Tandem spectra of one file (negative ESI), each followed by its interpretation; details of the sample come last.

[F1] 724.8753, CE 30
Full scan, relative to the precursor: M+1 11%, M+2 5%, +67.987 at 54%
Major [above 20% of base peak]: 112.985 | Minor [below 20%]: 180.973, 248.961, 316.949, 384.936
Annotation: Reads as salt cluster ion (C11H7O18F6Na8-). Observed at 46 s.

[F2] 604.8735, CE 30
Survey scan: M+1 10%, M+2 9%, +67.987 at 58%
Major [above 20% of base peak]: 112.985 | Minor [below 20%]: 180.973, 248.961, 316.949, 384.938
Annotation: Likely inorganic or metal-containing ion. Observed at 46 s.

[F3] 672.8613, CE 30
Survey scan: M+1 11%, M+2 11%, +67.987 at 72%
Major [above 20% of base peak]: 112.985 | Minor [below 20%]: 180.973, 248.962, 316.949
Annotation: Likely inorganic or metal-containing ion. Observed at 46 s.

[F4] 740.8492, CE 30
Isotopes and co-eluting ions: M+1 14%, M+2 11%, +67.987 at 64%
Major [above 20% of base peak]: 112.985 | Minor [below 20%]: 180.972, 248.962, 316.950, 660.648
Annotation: Reads as salt cluster ion (C11H11O22Na9K-). Observed at 47 s.

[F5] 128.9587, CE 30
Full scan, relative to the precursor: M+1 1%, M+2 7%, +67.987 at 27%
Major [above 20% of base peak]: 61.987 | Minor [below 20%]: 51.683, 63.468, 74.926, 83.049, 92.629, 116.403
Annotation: Best ion formula, uncertain: C3HN2S2-. Much of the strong signal is not assigned to this ion. Observed at 47 s.

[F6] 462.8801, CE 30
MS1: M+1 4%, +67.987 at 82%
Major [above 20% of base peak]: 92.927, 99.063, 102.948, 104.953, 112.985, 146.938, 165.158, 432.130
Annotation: Likely inorganic or metal-containing ion. Observed at 47 s.

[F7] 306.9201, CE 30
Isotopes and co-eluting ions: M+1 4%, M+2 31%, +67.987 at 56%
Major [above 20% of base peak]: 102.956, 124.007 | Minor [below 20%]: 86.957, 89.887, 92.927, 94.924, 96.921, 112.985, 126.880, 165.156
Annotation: Likely inorganic or metal-containing ion. Observed at 48 s.

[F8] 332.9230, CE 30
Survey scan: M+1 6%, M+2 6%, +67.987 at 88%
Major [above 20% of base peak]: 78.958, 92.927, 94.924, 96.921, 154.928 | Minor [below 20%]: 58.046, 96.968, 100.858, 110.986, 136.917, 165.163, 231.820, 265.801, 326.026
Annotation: Likely inorganic or metal-containing ion. Observed at 48 s.

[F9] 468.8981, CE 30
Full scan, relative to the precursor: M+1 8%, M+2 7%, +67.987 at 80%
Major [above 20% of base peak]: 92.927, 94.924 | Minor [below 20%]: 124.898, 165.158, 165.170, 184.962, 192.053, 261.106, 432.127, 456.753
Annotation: Likely inorganic or metal-containing ion. Observed at 48 s.

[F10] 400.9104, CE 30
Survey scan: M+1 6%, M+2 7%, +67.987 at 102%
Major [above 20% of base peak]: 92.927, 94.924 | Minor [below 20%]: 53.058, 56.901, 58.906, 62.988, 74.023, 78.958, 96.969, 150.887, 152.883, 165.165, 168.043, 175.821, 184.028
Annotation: Likely inorganic or metal-containing ion. Observed at 48 s.

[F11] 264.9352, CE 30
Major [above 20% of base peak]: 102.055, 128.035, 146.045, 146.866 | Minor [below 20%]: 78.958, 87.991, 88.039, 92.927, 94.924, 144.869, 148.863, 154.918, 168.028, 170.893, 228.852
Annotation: Likely inorganic or metal-containing ion. A better scan would help confirm this. Observed at 49 s.

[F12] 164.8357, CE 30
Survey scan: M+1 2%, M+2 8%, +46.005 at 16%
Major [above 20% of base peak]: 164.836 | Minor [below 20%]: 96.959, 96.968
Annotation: Likely inorganic or metal-containing ion. A better scan would help confirm this. Observed at 49 s.

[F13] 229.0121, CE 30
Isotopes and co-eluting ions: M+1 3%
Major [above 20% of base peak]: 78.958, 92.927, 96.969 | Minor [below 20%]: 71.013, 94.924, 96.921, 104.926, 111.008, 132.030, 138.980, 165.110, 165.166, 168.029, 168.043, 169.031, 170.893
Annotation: Best ion formula, uncertain: C5H10O8P-. Another ion of the same compound would help confirm this. Observed at 49 s.

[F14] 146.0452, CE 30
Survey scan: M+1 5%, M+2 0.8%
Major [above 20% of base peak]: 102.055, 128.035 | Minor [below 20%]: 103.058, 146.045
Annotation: Best ion formula, uncertain: C5H8NO4-. May be an in-source fragment. Observed at 50 s.

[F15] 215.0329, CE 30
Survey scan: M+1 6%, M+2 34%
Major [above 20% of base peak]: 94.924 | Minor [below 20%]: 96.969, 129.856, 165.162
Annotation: Best ion formula, uncertain: C5H12O7P-. Much of the strong signal is not assigned to this ion. Observed at 50 s.

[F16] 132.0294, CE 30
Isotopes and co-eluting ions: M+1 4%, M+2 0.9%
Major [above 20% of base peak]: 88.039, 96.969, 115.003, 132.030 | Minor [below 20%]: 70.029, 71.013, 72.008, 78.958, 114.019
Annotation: Best ion formula, uncertain: C4H6NO4-. A better scan would help confirm this. Observed at 50 s.

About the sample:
Sample origin: Homo sapiens
MS platform: Thermo Q Exactive Orbitrap
Time: 24 h
Material: cultured cells
Strain: 5637 bladder cancer cell line
Method: negative mode, reversed phase
Sample metadata: sample source: 5637 cells; chromatography: Reversed phase; Acquity UPLC HSS T3 (150 x 2.1mm,1.8um)
Title: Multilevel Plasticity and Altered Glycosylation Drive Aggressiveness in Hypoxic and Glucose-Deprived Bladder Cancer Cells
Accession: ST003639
